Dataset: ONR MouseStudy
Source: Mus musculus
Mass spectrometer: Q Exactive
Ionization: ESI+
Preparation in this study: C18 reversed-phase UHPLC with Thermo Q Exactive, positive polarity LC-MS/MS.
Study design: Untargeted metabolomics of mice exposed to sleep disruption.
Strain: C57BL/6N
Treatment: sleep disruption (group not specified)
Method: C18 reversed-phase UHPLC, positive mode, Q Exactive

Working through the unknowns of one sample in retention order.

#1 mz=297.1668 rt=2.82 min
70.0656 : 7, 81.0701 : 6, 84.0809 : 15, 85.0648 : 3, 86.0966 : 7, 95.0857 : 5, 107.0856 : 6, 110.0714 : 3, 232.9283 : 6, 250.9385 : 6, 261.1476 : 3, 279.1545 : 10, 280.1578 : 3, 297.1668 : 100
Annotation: Fragments with one fitting formula: 107.0856 C8H11+, 86.0966 C5H12N+, 84.0809 C5H10N+, 81.0701 C6H9+, 70.0656 C4H8N+.

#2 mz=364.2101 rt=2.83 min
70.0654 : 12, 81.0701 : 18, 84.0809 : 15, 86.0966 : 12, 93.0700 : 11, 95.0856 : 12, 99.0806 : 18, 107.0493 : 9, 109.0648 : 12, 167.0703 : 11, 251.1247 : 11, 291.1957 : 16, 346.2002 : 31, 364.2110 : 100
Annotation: C18H31NNaO5+; most likely C18H31NO5 as [M+Na]+. No structure assigned. A better scan would help confirm this. Estimated probability 0.92.

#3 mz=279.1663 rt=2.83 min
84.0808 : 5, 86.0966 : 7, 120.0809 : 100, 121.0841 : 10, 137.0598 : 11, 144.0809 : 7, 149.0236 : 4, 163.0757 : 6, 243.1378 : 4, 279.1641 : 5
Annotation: Candidate ion formulas, none certain: C10H23N4O5+ 0.09. Fragments with one fitting formula: 86.0966 C5H12N+, 84.0808 C5H10N+.

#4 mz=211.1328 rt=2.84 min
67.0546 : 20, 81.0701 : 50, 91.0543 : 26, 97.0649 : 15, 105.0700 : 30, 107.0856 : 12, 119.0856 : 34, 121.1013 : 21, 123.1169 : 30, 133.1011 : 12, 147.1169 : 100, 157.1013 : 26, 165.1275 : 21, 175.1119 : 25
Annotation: A weak lead: FA 12:2;O2, C12H20O4, [M+H-H2O]+. Estimated probability 0.51.

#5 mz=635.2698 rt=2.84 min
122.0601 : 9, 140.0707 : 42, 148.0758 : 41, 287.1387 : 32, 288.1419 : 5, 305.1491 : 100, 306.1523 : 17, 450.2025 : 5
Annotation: C33H39N4O9+; most likely C33H38N4O9 as [M+H]+. No structure assigned. A better scan would help confirm this. Estimated probability 0.82.

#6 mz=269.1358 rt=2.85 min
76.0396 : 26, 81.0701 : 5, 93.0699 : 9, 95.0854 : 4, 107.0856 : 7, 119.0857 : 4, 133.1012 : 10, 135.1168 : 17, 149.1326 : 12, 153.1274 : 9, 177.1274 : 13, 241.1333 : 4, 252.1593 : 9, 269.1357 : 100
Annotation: Tentative composition C12H22NaO5+. Estimated probability 0.50.

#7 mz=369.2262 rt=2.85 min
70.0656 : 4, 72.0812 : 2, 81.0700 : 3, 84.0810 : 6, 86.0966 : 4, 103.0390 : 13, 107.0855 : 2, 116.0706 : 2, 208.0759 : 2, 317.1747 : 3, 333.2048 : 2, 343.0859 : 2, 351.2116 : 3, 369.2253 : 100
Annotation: Mass differences fit 2 H2O to 333.2048. Fragments with one fitting formula: 103.0390 C4H7O3+, 86.0966 C5H12N+, 84.0810 C5H10N+, 81.0700 C6H9+, 70.0656 C4H8N+.

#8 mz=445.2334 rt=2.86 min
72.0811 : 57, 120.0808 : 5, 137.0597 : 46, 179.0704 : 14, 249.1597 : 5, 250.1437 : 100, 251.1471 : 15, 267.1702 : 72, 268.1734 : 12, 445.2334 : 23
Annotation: Tentatively JBIR-94, COc1cc(CCC(=O)NCCCCNC(=O)CCc2ccc(O)c(OC)c2)ccc1O (C24H32N2O6, [M+H]+). Likely class: Phenols. Estimated probability 0.70.
Ranked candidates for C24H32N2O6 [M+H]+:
JBIR-94, COc1cc(CCC(=O)NCCCCNC(=O)CCc2ccc(O)c(OC)c2)ccc1O: 70%
none of these: 30%

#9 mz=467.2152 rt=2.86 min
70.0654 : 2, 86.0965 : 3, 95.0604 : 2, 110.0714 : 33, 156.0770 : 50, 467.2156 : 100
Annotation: The ion is C24H32N2NaO6+. This ion alone may not settle the call.

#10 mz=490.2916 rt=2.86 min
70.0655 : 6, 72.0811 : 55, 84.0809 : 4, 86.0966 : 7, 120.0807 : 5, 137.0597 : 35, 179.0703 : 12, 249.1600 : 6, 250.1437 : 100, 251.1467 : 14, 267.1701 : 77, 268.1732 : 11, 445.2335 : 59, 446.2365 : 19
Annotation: Tentative composition C26H40N3O6+. Estimated probability 0.55.

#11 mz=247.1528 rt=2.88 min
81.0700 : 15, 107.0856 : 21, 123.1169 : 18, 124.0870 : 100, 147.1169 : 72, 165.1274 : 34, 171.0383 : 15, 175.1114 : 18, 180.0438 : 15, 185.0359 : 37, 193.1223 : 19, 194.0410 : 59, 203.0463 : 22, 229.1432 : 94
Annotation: C12H23O5+; most likely C12H22O5 as [M+H]+. No structure assigned. Estimated probability 0.82.

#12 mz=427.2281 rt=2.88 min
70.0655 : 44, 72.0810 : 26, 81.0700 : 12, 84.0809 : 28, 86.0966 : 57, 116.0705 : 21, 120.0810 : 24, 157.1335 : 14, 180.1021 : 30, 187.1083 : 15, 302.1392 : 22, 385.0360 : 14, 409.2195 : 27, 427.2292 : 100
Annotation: Tentative composition C18H31N6O6+. This spectrum alone may not be enough to confirm it. Estimated probability 0.57.

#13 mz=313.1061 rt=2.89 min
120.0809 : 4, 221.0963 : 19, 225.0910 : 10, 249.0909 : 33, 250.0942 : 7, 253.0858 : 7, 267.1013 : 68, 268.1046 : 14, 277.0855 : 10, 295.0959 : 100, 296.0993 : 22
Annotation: C18H17O5+; most likely C18H16O5 as [M+H]+. No structure assigned. Estimated probability 0.89.

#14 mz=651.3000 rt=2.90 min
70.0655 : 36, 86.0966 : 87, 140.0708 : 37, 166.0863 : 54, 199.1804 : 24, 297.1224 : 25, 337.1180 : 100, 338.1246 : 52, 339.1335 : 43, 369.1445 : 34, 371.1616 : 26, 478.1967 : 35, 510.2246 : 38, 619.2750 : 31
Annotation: C34H43N4O9+; most likely C34H42N4O9 as [M+H]+. No structure assigned. Estimated probability 0.86.

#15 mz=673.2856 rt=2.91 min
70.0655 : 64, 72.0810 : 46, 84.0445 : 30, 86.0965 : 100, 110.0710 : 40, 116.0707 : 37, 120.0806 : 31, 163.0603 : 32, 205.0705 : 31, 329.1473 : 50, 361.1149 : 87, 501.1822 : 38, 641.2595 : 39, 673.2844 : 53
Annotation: C34H42N4NaO9+; most likely C34H42N4O9 as [M+Na]+. No structure assigned. Estimated probability 0.72.
